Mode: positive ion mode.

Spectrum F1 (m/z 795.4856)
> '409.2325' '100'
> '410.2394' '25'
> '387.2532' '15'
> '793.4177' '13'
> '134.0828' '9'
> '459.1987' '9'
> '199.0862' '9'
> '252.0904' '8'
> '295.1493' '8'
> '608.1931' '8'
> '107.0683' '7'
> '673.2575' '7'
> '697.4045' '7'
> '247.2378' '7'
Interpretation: Best ion formula, uncertain: C48H68NaO8+. This scan alone may not settle the call. Retention 284 s.

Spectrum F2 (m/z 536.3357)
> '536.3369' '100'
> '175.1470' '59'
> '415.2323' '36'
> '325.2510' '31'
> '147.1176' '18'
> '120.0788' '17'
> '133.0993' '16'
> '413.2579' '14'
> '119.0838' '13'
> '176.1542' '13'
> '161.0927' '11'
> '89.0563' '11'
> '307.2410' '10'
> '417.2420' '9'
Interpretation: Best ion formula, uncertain: C33H46NO5+. This scan alone may not settle the call. Retention 324 s.

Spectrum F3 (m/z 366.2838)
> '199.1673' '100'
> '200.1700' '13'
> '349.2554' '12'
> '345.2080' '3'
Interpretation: Precursor loses NH3 to 349.2554. Best ion formula, uncertain: C18H40NO6+. Another ion of the same compound would help confirm this. Retention 334 s.

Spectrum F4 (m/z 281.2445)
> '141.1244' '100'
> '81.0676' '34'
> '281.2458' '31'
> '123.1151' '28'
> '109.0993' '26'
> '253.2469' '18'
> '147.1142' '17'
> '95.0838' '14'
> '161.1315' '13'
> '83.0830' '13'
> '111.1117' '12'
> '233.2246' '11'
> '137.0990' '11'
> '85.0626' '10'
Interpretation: The ion at 141.1244 would be the monomer if this is a proton-bound dimer. No formula scored well. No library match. Retention 399 s.

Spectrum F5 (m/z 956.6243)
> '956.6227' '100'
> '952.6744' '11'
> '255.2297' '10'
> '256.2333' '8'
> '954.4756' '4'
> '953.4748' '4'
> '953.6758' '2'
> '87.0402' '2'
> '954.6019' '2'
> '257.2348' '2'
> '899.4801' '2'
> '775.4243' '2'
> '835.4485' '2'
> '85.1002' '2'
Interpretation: Fragments with one fitting formula: 85.1002 C6H13+. No formula scored well. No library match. Retention 406 s.

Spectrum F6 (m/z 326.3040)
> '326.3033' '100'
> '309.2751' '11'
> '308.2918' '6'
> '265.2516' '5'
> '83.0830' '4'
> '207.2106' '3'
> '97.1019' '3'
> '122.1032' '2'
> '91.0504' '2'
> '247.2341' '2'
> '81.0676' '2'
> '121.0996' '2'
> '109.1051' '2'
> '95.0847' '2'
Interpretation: Precursor loses H2O to 308.2918. Ion formula C20H40NO2+; adduct and structure open. Retention 414 s.

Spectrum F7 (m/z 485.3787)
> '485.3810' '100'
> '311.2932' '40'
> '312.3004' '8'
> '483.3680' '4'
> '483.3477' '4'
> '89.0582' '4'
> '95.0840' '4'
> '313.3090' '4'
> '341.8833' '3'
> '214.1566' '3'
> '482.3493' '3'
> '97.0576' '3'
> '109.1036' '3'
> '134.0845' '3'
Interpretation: Best ion formula, uncertain: C26H54NaO6+. Another ion of the same compound would help confirm this. Retention 478 s.

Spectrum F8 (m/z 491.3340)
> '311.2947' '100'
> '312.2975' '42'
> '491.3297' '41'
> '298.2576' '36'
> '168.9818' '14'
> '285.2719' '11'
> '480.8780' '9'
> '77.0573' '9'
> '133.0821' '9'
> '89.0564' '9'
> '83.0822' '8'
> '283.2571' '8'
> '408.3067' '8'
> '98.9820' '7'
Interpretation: Best ion formula, uncertain: C27H48NaO6+. Another ion of the same compound would help confirm this. Retention 485 s.

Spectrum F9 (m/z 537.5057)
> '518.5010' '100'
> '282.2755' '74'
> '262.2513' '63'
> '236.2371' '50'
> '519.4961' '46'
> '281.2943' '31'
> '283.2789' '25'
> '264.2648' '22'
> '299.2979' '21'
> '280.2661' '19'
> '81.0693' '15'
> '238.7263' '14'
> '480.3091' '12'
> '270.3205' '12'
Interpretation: Precursor loses H2O to 519.4961. Best ion formula, uncertain: C34H66NO3+. What was isolated is the M+1 isotope of that ion. Retention 565 s.

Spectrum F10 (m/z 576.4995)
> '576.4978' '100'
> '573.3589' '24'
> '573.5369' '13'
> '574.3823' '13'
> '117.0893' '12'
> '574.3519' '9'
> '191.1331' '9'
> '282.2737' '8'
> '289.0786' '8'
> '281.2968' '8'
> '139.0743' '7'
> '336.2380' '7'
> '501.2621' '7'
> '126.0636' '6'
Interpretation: Best ion formula, uncertain: C36H66NO4+. This scan alone may not settle the call. Retention 573 s.

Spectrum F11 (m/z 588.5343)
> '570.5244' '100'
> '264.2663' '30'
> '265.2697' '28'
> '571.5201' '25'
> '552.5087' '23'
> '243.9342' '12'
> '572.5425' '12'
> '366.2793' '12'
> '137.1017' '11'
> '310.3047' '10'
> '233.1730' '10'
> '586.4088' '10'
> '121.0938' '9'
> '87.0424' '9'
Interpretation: Precursor loses H2O to 570.5244. Fragments: 570.5244 C38H68NO2+, 264.2663 C18H34N+. Probably Cer 38:4;O2, C38H69NO3, as [M+H]+. Retention 577 s.

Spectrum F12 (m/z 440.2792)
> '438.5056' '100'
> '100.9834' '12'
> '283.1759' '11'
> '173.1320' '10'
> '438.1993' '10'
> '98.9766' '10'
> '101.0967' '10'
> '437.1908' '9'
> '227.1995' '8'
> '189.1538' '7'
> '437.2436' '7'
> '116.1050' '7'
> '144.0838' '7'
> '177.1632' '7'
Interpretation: Fragments with one fitting formula: 173.1320 C13H17+, 101.0967 C6H13O+. No formula scored well. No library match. Retention 580 s.

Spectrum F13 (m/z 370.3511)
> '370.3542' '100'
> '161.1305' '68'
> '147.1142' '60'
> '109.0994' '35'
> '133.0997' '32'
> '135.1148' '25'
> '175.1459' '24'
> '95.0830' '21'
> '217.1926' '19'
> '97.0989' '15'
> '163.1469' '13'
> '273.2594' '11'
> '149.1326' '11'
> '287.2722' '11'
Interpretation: Fragments with one fitting formula: 149.1326 C11H17+. No formula scored well. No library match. Retention 580 s.

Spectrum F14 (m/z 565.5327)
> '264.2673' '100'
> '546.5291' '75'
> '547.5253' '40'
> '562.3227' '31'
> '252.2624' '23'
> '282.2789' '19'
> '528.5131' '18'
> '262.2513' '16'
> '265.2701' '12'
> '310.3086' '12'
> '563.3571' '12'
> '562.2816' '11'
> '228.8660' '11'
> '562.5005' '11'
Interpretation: A weak lead: Cer 35:3;O2, C35H65NO3, [M+NH4]+. Retention 596 s.

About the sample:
Sample origin: Homo sapiens
Acquired on: maXis
Preparation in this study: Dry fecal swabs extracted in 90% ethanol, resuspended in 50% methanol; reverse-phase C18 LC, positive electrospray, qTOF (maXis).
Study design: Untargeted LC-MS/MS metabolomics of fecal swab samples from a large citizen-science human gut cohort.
Material: feces
Extract: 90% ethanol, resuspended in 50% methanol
Clinical group: unhealthy (not otherwise specified)
Title: AmericanGut3K dataset
Accession: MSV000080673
